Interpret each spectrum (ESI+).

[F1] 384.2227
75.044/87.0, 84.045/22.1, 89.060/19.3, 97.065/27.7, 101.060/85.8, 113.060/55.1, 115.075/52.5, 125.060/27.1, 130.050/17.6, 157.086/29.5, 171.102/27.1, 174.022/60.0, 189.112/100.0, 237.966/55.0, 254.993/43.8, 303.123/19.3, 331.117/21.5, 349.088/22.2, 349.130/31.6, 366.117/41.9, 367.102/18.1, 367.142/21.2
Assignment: Best ion formula, uncertain: C16H34NO9+. Estimated probability 0.63. tR 177 s.
Annotated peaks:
m/z 75.044 C3H7O2+
m/z 89.060 C4H9O2+
m/z 97.065 C6H9O+
m/z 101.060 C5H9O2+
m/z 113.060 C6H9O2+
m/z 115.075 C6H11O2+
m/z 125.060 C7H9O2+
m/z 157.086 C8H13O3+
m/z 171.102 C9H15O3+
m/z 189.112 C9H17O4+

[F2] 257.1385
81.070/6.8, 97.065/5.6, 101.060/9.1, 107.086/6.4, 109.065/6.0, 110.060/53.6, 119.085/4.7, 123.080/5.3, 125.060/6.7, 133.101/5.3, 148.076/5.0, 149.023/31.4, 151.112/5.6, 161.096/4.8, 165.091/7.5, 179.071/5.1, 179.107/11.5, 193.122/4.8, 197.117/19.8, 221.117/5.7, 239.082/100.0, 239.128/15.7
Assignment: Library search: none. No confident formula. Neutral losses: H2O to 239.128, C2H4O2 to 197.117. By mass alone: 165.091 C10H13O2+, 151.112 C10H15O+, 133.101 C10H13+, 125.060 C7H9O2+, 123.080 C8H11O+, 110.060 C6H8NO+, 109.065 C7H9O+, 107.086 C8H11+, 101.060 C5H9O2+, 97.065 C6H9O+, 81.070 C6H9+. tR 300 s.

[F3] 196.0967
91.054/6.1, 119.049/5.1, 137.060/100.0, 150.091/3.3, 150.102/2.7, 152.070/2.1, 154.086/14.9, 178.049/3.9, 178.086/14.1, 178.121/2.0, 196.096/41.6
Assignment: Likely N-Acetyldopamine, CC(=O)NCCc1ccc(O)c(O)c1 (C10H13NO3, [M+H]+). Likely class: Phenols. Estimated probability 0.86. tR 163 s.
Annotated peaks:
m/z 91.054 C7H7+ benzyl/tropylium
m/z 119.049 C8H7O+ (C2H7NO2 lost)
m/z 137.060 C8H9O2+ (C2H5NO lost)
m/z 154.086 C8H12NO2+ (C2H2O lost)
m/z 178.086 C10H12NO2+ (H2O lost)
m/z 196.096 C10H14NO3+ (precursor)
Structure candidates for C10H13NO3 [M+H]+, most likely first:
N-Acetyldopamine, CC(=O)NCCc1ccc(O)c(O)c1 (0.86)
not listed (0.14)

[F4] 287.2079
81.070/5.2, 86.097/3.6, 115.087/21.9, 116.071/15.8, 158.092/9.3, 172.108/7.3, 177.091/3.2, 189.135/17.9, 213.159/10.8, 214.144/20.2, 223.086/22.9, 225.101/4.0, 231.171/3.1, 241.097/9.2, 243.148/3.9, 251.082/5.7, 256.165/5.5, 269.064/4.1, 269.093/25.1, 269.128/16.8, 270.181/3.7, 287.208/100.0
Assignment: C13H27N4O3+; most likely C13H26N4O3 as [M+H]+. No structure assigned. Likely class: Carboxylic acids and derivatives. Estimated probability 0.77. tR 230 s.
Annotated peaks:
m/z 81.070 C6H9+
m/z 86.097 C5H12N+
m/z 115.087 C5H11N2O+
m/z 116.071 C5H10NO2+
m/z 158.092 C6H12N3O2+
m/z 172.108 C7H14N3O2+
m/z 189.135 C7H17N4O2+ (C6H10O lost)
m/z 213.159 C11H21N2O2+ (C2H6N2O lost)
m/z 214.144 C11H20NO3+ (C2H7N3 lost)
m/z 231.171 C11H23N2O3+ (C2H4N2 lost)
m/z 256.165 C12H22N3O3+ (CH5N lost)
m/z 270.181 C13H24N3O3+ (NH3 lost)
m/z 287.208 C13H27N4O3+ (precursor)

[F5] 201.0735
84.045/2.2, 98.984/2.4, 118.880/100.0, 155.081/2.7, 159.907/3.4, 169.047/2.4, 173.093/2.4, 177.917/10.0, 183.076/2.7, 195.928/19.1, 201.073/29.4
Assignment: Best ion formula, uncertain: C7H14NaO5+. This spectrum alone may not be enough to confirm it. Some main peaks are unassigned, so the spectrum may be mixed. tR 43 s.

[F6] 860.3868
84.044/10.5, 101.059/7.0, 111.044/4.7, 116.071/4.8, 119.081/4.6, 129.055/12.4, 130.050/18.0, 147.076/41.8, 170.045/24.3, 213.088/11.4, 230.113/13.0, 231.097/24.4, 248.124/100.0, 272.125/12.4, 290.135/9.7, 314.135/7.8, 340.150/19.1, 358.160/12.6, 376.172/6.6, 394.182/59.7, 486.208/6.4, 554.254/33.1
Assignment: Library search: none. No confident formula. By mass alone: 170.045 C7H8NO4+, 147.076 C5H11N2O3+, 130.050 C5H8NO3+, 129.055 C6H9O3+, 101.059 C5H9O2+, 84.044 C4H6NO+. tR 62 s.

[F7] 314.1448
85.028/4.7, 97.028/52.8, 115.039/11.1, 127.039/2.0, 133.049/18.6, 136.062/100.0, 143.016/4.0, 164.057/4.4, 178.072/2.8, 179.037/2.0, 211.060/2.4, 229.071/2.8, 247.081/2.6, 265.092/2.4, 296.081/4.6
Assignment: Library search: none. No confident formula. By mass alone: 136.062 C5H6N5+, 133.049 C5H9O4+, 97.028 C5H5O2+. Often a marker: 136.062 (protonated adenine); isomers are possible. tR 55 s.

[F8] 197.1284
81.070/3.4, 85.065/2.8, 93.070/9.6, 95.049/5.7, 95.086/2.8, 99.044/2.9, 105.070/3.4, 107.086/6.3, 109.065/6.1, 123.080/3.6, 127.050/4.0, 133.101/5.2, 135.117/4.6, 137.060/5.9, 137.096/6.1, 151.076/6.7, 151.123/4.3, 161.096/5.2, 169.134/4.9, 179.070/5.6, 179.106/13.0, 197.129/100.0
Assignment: Best ion formula, uncertain: C10H17N2O2+. Estimated probability 0.82. tR 191 s.
Annotated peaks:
m/z 81.070 C6H9+
m/z 85.065 C5H9O+
m/z 93.070 C7H9+
m/z 95.049 C6H7O+
m/z 95.086 C7H11+
m/z 99.044 C5H7O2+ (C5H10N2 lost)
m/z 105.070 C8H9+ (C2H8N2O2 lost)
m/z 107.086 C8H11+ (C2H6N2O2 lost)
m/z 109.065 C7H9O+ (C3H8N2O lost)
m/z 123.080 C8H11O+ (C2H6N2O lost)
m/z 127.050 C5H7N2O2+ (C5H10 lost)
m/z 137.060 C8H9O2+ (C2H8N2 lost)
m/z 137.096 C9H13O+ (CH4N2O lost)
m/z 151.076 C9H11O2+ (CH6N2 lost)
m/z 151.123 C9H15N2+ (CH2O2 lost)
m/z 169.134 C9H17N2O+ (CO lost)
m/z 197.129 C10H17N2O2+ (precursor)

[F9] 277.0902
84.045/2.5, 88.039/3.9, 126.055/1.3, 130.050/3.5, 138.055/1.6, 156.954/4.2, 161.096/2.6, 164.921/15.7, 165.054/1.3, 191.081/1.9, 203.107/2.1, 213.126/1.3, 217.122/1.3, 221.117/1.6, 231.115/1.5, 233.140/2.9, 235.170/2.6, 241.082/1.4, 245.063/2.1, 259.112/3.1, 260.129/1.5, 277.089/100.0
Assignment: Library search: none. No confident formula. Neutral losses: CH4O to 245.063. By mass alone: 138.055 C7H8NO2+, 130.050 C5H8NO3+, 126.055 C6H8NO2+, 88.039 C3H6NO2+, 84.045 C4H6NO+. Often a marker: 84.045 (glutamate or glutamine fragment); isomers are possible. tR 41 s.

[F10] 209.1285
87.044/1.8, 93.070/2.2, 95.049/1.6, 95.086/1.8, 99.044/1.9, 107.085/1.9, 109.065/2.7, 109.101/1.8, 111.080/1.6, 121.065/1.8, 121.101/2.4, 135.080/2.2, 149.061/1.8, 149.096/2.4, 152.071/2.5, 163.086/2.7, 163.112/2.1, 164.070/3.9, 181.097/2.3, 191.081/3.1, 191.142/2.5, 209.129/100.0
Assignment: Best ion formula, uncertain: C11H17N2O2+. Estimated probability 0.84. tR 84 s.
Annotated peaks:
m/z 87.044 C4H7O2+
m/z 93.070 C7H9+
m/z 95.049 C6H7O+
m/z 95.086 C7H11+
m/z 99.044 C5H7O2+
m/z 107.085 C8H11+
m/z 109.065 C7H9O+
m/z 109.101 C8H13+
m/z 111.080 C7H11O+ (C4H6N2O lost)
m/z 121.065 C8H9O+ (C3H8N2O lost)
m/z 135.080 C9H11O+ (C2H6N2O lost)
m/z 149.061 C9H9O2+ (C2H8N2 lost)
m/z 149.096 C10H13O+ (CH4N2O lost)
m/z 152.071 C8H10NO2+ (C3H7N lost)
m/z 163.086 C9H11N2O+ (C2H6O lost)
m/z 164.070 C9H10NO2+ (C2H7N lost)
m/z 181.097 C9H13N2O2+ (C2H4 lost)
m/z 209.129 C11H17N2O2+ (precursor)

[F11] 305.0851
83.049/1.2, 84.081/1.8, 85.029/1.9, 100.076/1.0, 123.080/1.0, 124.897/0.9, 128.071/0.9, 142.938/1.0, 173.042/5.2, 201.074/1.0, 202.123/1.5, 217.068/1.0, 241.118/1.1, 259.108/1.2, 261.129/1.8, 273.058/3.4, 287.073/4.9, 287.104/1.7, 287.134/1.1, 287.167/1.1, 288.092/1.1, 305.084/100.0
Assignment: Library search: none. No confident formula. Neutral losses: H2O to 287.073, CH4O to 273.058, C5H8O4 to 173.042. By mass alone: 128.071 C6H10NO2+, 123.080 C8H11O+, 100.076 C5H10NO+, 85.029 C4H5O2+, 84.081 C5H10N+, 83.049 C5H7O+. Often a marker: 84.081 (lysine or pipecolate immonium); isomers are possible. tR 41 s.

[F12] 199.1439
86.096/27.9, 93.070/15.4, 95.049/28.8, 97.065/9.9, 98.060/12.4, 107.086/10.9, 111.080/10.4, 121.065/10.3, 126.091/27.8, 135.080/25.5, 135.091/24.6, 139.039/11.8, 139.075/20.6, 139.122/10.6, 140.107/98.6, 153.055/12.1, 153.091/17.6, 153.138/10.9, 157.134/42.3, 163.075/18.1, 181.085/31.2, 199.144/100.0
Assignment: C10H19N2O2+; most likely C10H18N2O2 as [M+H]+. No structure assigned. Estimated probability 0.80. tR 171 s.
Annotated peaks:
m/z 86.096 C5H12N+
m/z 93.070 C7H9+
m/z 95.049 C6H7O+
m/z 97.065 C6H9O+
m/z 98.060 C5H8NO+
m/z 107.086 C8H11+ (C2H8N2O2 lost)
m/z 111.080 C7H11O+ (C3H8N2O lost)
m/z 121.065 C8H9O+ (C2H10N2O lost)
m/z 126.091 C7H12NO+ (C3H7NO lost)
m/z 135.080 C9H11O+ (CH8N2O lost)
m/z 135.091 C8H11N2+ (C2H8O2 lost)
m/z 139.075 C8H11O2+ (C2H8N2 lost)
m/z 139.122 C8H15N2+ (C2H4O2 lost)
m/z 140.107 C8H14NO+ (C2H5NO lost)
m/z 153.091 C9H13O2+ (CH6N2 lost)
m/z 153.138 C9H17N2+ (CH2O2 lost)
m/z 157.134 C8H17N2O+ (C2H2O lost)
m/z 199.144 C10H19N2O2+ (precursor)

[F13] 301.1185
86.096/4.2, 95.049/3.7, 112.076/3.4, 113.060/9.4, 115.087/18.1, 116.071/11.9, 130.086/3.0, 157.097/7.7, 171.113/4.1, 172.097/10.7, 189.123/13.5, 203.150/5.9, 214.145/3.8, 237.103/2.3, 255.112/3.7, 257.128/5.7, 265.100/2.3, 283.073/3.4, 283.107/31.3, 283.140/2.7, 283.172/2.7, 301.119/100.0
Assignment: C16H17N2O4+; most likely C16H16N2O4 as [M+H]+. No structure assigned. Estimated probability 0.85. tR 219 s.
Annotated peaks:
m/z 95.049 C6H7O+
m/z 112.076 C6H10NO+
m/z 113.060 C6H9O2+
m/z 115.087 C5H11N2O+
m/z 116.071 C5H10NO2+
m/z 130.086 C6H12NO2+
m/z 255.112 C15H15N2O2+ (CH2O2 lost)
m/z 257.128 C15H17N2O2+ (CO2 lost)
m/z 283.107 C16H15N2O3+ (H2O lost)
m/z 301.119 C16H17N2O4+ (precursor)
Structure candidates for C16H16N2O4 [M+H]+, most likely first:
NPPB, O=C(O)c1cc([N+](=O)[O-])ccc1NCCCc1ccccc1 (0.44)
O=C(O)CCc1ccnc(-c2cc(CCC(=O)O)ccn2)c1 (0.07)
O=C(O)CC(=O)C=C1Nc2ccccc2C(=O)N2CCCC12 (0.06)
O=C(O)CCc1ccc(-c2ccc(CCC(=O)O)cn2)nc1 (0.05)
2-amino-5-[2-(4-amino-3-carboxyphenyl)ethyl]benzoic acid, Nc1ccc(CCc2ccc(N)c(C(=O)O)c2)cc1C(=O)O (0.03)
not listed (0.35)

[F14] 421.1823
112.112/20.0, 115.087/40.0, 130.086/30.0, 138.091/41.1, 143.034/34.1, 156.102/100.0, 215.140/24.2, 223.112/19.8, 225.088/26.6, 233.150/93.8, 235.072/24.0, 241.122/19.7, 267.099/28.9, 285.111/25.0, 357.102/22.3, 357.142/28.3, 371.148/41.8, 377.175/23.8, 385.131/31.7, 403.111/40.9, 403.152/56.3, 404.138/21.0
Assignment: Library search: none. No confident formula. By mass alone: 156.102 C8H14NO2+, 143.034 C6H7O4+, 138.091 C8H12NO+, 130.086 C6H12NO2+, 115.087 C5H11N2O+, 112.112 C7H14N+. tR 173 s.

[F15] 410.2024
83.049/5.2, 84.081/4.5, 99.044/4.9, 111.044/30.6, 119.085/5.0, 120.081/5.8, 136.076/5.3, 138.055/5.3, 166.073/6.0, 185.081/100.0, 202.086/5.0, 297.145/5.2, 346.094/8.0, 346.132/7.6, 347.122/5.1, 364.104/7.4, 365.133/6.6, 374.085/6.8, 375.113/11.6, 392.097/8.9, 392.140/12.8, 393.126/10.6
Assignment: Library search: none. Ranked ion formulas (unconfirmed): C17H32NO10+ 0.26. By mass alone: 166.073 C6H8N5O+, 138.055 C7H8NO2+, 136.076 C8H10NO+, 120.081 C8H10N+, 111.044 C6H7O2+, 83.049 C5H7O+. tR 122 s.

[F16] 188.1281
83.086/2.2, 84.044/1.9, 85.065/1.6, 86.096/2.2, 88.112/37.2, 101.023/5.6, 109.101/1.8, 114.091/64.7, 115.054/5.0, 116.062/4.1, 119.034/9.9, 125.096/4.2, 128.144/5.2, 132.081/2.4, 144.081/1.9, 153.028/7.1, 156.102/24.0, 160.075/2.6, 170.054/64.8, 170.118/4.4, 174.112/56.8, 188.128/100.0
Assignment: C9H18NO3+; most likely C9H17NO3 as [M+H]+. No structure assigned. Estimated probability 0.89. tR 332 s.
Annotated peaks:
m/z 88.112 C5H14N+
m/z 101.023 C4H5O3+ (C5H13N lost)
m/z 114.091 C6H12NO+ (C3H6O2 lost)
m/z 125.096 C8H13O+ (CH5NO2 lost)
m/z 156.102 C8H14NO2+ (CH4O lost)
m/z 170.118 C9H16NO2+ (H2O lost)
m/z 174.112 C8H16NO3+ (CH2 lost)
m/z 188.128 C9H18NO3+ (precursor)
Structure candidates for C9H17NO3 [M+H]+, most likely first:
methyl 3-(3-methylbutylamino)-3-oxopropanoate, COC(=O)CC(=O)NCCC(C)C (0.11)
not listed (0.89)

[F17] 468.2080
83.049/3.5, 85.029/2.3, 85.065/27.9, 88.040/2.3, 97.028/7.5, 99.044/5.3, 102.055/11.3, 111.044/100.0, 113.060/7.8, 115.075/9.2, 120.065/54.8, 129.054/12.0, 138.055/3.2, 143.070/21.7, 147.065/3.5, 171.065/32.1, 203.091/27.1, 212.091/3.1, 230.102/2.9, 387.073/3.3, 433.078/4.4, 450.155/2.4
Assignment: C19H34NO12+; most likely C19H33NO12 as [M+H]+. No structure assigned. Estimated probability 0.78. tR 66 s.
Annotated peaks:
m/z 85.065 C5H9O+
m/z 97.028 C5H5O2+
m/z 99.044 C5H7O2+
m/z 102.055 C4H8NO2+
m/z 111.044 C6H7O2+
m/z 113.060 C6H9O2+
m/z 115.075 C6H11O2+
m/z 120.065 C4H10NO3+
m/z 129.054 C6H9O3+
m/z 143.070 C7H11O3+
m/z 171.065 C8H11O4+
m/z 203.091 C9H15O5+

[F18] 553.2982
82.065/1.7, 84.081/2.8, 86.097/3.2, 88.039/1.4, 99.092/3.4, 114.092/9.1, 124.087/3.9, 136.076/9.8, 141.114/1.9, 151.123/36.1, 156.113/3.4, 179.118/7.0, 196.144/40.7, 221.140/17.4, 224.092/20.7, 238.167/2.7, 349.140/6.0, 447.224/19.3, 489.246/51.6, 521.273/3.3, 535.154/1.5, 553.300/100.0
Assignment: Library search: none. Ranked ion formulas (unconfirmed): C25H41N6O8+ 0.20. By mass alone: 156.113 C7H14N3O+, 151.123 C9H15N2+, 136.076 C8H10NO+, 124.087 C6H10N3+, 114.092 C6H12NO+, 99.092 C5H11N2+, 86.097 C5H12N+, 84.081 C5H10N+. Often a marker: 136.076 (tyrosine immonium); isomers are possible. tR 217 s.

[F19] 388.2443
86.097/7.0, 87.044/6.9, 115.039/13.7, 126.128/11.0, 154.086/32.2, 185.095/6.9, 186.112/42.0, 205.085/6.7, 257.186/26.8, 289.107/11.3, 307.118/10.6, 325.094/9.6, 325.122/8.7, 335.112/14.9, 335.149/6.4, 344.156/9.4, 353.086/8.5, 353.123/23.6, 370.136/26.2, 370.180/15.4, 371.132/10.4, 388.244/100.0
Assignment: Best ion formula, uncertain: C18H34N3O6+. Estimated probability 0.60. tR 183 s.
Annotated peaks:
m/z 86.097 C5H12N+
m/z 87.044 C4H7O2+
m/z 115.039 C5H7O3+
m/z 126.128 C8H16N+
m/z 154.086 C8H12NO2+
m/z 185.095 C13H13O+
m/z 186.112 C9H16NO3+
m/z 205.085 C12H13O3+
m/z 257.186 C13H25N2O3+
m/z 388.244 C18H34N3O6+ (precursor)

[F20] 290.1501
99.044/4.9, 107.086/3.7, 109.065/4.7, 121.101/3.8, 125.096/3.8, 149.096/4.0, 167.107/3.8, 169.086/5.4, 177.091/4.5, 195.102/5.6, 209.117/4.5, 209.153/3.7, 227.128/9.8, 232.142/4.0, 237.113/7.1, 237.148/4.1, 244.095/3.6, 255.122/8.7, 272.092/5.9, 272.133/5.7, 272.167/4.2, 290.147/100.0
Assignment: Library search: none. No confident formula. By mass alone: 169.086 C9H13O3+, 167.107 C10H15O2+, 149.096 C10H13O+, 125.096 C8H13O+, 109.065 C7H9O+, 107.086 C8H11+, 99.044 C5H7O2+. tR 273 s.

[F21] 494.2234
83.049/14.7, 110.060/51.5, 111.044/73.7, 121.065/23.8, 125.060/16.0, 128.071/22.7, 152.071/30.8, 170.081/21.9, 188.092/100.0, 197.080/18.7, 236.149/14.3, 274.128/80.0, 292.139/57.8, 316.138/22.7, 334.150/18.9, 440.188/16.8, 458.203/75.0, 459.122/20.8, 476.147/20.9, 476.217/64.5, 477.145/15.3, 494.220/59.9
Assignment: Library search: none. Ranked ion formulas (unconfirmed): C21H36NO12+ 0.90. If C21H36NO12+: peaks explained: 458.203 C21H32NO10+, 334.150 C14H24NO8+, 316.138 C14H22NO7+, 292.139 C12H22NO7+, 274.128 C12H20NO6+, 236.149 C10H22NO5+, 197.080 C10H13O4+, 188.092 C8H14NO4+, 170.081 C8H12NO3+, 152.071 C8H10NO2+, 125.060 C7H9O2+, 121.065 C8H9O+, 111.044 C6H7O2+, 83.049 C5H7O+. Neutral losses: 2 H2O to 458.203. tR 235 s.

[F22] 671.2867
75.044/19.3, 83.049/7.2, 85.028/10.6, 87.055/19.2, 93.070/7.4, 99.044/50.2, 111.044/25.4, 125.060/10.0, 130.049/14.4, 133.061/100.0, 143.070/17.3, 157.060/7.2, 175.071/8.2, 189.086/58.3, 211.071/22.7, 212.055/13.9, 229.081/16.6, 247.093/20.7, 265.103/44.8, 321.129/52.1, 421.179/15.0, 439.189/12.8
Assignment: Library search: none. No confident formula. By mass alone: 157.060 C6H9N2O3+, 143.070 C7H11O3+, 125.060 C7H9O2+, 111.044 C6H7O2+, 99.044 C5H7O2+, 93.070 C7H9+, 87.055 C3H7N2O+, 85.028 C4H5O2+, 83.049 C5H7O+, 75.044 C3H7O2+. tR 97 s.

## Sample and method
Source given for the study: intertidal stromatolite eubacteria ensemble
Acquired on: Q Exactive
Material: pool water (dissolved organic matter)
Method: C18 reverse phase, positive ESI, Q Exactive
Setting: stromatolite barrage pool
Site: S2
Data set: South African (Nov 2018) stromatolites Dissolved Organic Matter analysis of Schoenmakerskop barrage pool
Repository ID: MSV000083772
